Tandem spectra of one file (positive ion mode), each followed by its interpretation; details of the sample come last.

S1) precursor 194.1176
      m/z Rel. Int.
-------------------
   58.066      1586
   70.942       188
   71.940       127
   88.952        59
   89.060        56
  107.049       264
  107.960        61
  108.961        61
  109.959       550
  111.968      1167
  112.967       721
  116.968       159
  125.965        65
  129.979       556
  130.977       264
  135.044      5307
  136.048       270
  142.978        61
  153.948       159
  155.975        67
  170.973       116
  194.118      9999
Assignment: The ion is C11H16NO2+. This scan alone may not settle the call. Estimated probability 0.98. Retention 5.4 min.
Possible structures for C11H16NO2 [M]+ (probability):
  (4-carboxyphenyl)methyl-trimethylazanium, C[N+](C)(C)Cc1ccc(C(=O)O)cc1 0.30
  not listed 0.70
Annotated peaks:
  194.118 C11H16NO2+ precursor
  135.044 C8H7O2+ (loss of C3H9N)
  107.049 C7H7O+ (loss of C4H9NO)
  58.066 C3H8N+

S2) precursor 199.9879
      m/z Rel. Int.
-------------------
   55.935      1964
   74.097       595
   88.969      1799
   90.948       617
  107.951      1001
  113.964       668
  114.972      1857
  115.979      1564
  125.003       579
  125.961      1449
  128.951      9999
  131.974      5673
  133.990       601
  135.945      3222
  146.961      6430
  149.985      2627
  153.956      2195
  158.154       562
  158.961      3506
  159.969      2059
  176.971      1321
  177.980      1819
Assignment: Reads as inorganic or metal-containing ion. Estimated probability 0.80. Retention 5.4 min.

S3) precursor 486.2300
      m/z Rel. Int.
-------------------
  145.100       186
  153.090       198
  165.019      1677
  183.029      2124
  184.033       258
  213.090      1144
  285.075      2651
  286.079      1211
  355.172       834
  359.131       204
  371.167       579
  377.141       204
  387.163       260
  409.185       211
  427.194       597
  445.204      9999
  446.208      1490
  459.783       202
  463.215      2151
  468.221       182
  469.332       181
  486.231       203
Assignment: Formula candidates: C27H36NO5S+ (score 0.33, explains 70%). Retention 5.4 min.

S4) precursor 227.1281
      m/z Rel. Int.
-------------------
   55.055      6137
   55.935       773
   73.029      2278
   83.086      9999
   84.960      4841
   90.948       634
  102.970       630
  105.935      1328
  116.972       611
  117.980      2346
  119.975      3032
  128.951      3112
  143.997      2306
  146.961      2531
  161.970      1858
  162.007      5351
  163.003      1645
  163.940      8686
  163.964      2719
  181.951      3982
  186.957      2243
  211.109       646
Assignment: [M+H]+ of C12H18O4; a weak lead is 1,6-Bis(acryloyloxy)hexane, C=CC(=O)OCCCCCCOC(=O)C=C or something close to it. Some main peaks are unassigned, so the spectrum may be mixed. Retention 5.5 min.

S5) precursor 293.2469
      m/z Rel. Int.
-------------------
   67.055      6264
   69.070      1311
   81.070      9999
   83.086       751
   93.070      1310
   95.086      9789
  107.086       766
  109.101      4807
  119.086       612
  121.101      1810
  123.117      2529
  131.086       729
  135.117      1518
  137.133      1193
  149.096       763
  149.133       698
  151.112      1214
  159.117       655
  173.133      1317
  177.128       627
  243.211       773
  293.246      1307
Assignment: Tentatively the lipid FA 18:3 methyl ester (C19H32O2, [M+H]+). Estimated probability 0.83. Retention 5.5 min.
Annotated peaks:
  293.246 C19H33O2+ precursor
  243.211 C18H27+ (loss of CH6O2)
  177.128 C12H17O+
  159.117 C12H15+
  151.112 C10H15O+
  149.133 C11H17+
  149.096 C10H13O+
  137.133 C10H17+
  135.117 C10H15+
  131.086 C10H11+
  123.117 C9H15+
  121.101 C9H13+
  119.086 C9H11+
  109.101 C8H13+
  107.086 C8H11+
  95.086 C7H11+
  93.070 C7H9+
  83.086 C6H11+
  81.070 C6H9+
  69.070 C5H9+
  67.055 C5H7+

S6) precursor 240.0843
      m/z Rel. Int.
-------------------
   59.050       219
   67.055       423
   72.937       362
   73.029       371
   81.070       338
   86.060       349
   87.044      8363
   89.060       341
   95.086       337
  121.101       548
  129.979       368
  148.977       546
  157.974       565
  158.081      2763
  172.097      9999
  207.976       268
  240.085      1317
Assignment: Best ion formula, uncertain: C9H15NNaO5+. This ion alone may not settle the call. Estimated probability 0.88. Retention 5.5 min.
Annotated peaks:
  240.085 C9H15NNaO5+ precursor
  172.097 C8H14NO3+ (loss of CHNaO2)
  158.081 C7H12NO3+ (loss of C2H3NaO2)
  87.044 C4H7O2+
  67.055 C5H7+

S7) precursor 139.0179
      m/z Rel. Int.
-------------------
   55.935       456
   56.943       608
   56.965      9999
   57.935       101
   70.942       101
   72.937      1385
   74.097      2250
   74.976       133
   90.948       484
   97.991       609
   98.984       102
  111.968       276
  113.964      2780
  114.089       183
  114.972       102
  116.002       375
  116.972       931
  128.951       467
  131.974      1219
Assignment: Reads as inorganic or metal-containing ion. Estimated probability 0.80. Retention 5.5 min.

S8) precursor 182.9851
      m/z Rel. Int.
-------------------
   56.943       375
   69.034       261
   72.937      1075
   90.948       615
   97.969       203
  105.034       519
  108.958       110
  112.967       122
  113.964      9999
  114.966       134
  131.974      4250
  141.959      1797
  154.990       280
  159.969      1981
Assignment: Reads as inorganic or metal-containing ion. Estimated probability 0.80. Retention 5.5 min.

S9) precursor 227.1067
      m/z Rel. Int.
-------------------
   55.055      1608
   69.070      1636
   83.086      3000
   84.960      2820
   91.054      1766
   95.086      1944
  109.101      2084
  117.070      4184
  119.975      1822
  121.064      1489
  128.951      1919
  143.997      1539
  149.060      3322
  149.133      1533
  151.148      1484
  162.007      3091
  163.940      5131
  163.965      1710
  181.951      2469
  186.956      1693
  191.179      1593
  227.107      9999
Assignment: Ion C15H15O2+, likely [M+H]+ of C15H14O2; structure open. Retention 5.5 min.

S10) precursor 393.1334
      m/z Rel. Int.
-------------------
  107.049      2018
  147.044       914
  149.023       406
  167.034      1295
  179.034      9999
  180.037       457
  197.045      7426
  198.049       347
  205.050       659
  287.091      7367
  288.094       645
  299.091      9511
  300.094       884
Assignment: [M+H]+ of C23H20O6; a weak lead is methylphelligrin A, COc1cc2c(c(O)c1Cc1ccccc1O)C(=O)CC(c1ccc(O)cc1)O2 or something close to it. Estimated probability 0.52. Retention 5.6 min.
Possible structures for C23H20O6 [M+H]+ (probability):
  COc1cc(O)c(Cc2ccccc2O)c(O)c1C(=O)C=Cc1ccc(O)cc1 0.17
  methylphelligrin A, COc1cc2c(c(O)c1Cc1ccccc1O)C(=O)CC(c1ccc(O)cc1)O2 0.14
  Methylphelligrin B, COc1cc(O)c2c(c1Cc1ccccc1O)OC(c1ccc(O)cc1)CC2=O 0.11
  COc1cc(O)c(Cc2ccccc2O)c2c1C(=O)CC(c1ccc(O)cc1)O2 (in silico) 0.10
  not listed 0.48
Annotated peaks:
  299.091 C17H15O5+ (loss of C6H6O)
  287.091 C16H15O5+
  205.050 C11H9O4+
  197.045 C9H9O5+
  179.034 C9H7O4+
  167.034 C8H7O4+
  149.023 C8H5O3+
  147.044 C9H7O2+
  107.049 C7H7O+

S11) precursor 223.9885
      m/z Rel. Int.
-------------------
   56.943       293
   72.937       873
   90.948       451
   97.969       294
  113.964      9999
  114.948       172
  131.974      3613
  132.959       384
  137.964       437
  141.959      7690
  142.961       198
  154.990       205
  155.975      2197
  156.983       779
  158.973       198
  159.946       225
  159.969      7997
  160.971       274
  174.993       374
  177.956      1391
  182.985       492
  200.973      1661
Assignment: Reads as inorganic or metal-containing ion. Estimated probability 0.80. Retention 5.6 min.

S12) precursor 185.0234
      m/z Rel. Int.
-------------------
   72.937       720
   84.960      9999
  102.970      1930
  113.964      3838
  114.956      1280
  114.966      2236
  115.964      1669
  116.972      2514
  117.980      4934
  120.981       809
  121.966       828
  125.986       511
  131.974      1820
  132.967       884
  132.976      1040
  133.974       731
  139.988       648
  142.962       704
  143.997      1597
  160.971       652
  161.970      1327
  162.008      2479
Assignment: Reads as inorganic or metal-containing ion. Estimated probability 0.80. Retention 5.6 min.

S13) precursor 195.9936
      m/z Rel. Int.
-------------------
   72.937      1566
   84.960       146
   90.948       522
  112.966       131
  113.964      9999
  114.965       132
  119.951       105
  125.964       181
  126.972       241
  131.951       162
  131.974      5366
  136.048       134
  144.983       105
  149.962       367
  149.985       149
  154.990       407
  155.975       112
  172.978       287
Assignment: Reads as inorganic or metal-containing ion. Estimated probability 0.80. Retention 5.6 min.

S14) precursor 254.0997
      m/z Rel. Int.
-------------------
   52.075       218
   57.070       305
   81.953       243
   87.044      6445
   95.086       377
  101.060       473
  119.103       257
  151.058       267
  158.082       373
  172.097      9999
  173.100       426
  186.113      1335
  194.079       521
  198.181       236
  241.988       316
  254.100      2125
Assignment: Tentatively 2-[acetyl(2-acetyloxyethyl)amino]ethyl acetate, CC(=O)OCCN(CCOC(C)=O)C(C)=O (C10H17NO5, [M+Na]+). Estimated probability 0.64. Retention 5.6 min.
Possible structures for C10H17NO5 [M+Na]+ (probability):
  2-[acetyl(2-acetyloxyethyl)amino]ethyl acetate, CC(=O)OCCN(CCOC(C)=O)C(C)=O 0.64
  not listed 0.36
Annotated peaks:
  254.100 C10H17NNaO5+ precursor
  194.079 C8H13NNaO3+ (loss of C2H4O2)
  186.113 C9H16NO3+ (loss of CHNaO2)
  172.097 C8H14NO3+ (loss of C2H3NaO2)
  101.060 C5H9O2+
  87.044 C4H7O2+

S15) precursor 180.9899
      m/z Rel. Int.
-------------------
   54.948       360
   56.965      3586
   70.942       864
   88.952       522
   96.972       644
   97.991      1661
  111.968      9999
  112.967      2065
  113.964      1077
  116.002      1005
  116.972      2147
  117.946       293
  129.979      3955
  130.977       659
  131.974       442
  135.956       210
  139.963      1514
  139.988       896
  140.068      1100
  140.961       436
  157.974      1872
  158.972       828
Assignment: Reads as inorganic or metal-containing ion. Estimated probability 0.80. Retention 5.6 min.

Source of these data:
Sample origin: Mus musculus
Acquired on: Q Exactive
Preparation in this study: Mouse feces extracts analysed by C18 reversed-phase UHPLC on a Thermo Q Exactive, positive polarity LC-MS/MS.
This injection: material: feces; medium: high-fat diet; genotype: wild type
Dataset: SEED - Fpr1
MassIVE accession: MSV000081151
